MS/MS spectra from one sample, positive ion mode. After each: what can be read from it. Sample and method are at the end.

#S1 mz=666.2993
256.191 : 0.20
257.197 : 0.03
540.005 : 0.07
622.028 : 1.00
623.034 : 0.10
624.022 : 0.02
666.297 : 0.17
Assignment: Ion formula probably C30H44N5O12+. This ion alone may not settle the call. Some main peaks are unassigned, so the spectrum may be mixed. Observed at 192 s.

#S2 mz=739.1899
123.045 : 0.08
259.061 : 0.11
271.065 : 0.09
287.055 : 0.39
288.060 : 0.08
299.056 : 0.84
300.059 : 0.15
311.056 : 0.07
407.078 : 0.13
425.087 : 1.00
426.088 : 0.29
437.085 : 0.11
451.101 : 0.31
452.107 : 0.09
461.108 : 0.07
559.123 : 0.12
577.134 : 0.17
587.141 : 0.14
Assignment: [M+H]+ of C36H34O17; a weak lead is OCC1OC(OC2C3c4c(O)cc(O)cc4OC2(c2ccc(O)c(O)c2)Oc2cc(O)c4c(c23)OC(c2ccc(O)c(O)c2)C(O)C4)C(O)C(O)C1O or something close to it. Class: Flavonoids. Observed at 229 s.
Candidates for C36H34O17 [M+H]+, with the chance of each: OCC1OC(OC2C3c4c(O)cc(O)cc4OC2(c2ccc(O)c(O)c2)Oc2cc(O)c4c(c23)OC(c2ccc(O)c(O)c2)C(O)C4)C(O)C(O)C1O (0.13); OCC1OC(Oc2cc(O)c3c(c2)OC2(c4ccc(O)c(O)c4)Oc4cc(O)c5c(c4C3C2O)OC(c2ccc(O)c(O)c2)C(O)C5)C(O)C(O)C1O (in silico) (0.04); something else (0.83)

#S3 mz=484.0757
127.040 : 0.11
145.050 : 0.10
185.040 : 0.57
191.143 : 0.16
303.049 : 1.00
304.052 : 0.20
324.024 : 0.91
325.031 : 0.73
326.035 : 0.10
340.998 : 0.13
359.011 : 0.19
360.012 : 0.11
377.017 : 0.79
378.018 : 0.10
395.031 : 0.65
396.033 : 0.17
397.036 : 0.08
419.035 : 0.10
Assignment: Fragments with one fitting formula: 127.040 C6H7O3+. Ranked ion formulas (unconfirmed): C13H24N3NaO11PS+ (score 0.08, explains 97%). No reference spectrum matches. Observed at 228 s.

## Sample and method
Source given for the study: food metagenome
Acquired on: maXis
Study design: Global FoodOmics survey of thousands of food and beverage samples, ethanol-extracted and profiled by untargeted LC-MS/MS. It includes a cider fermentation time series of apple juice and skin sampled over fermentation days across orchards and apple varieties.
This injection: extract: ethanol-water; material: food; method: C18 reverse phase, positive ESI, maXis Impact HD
Study: GFOP - Food - Plate1-26;28
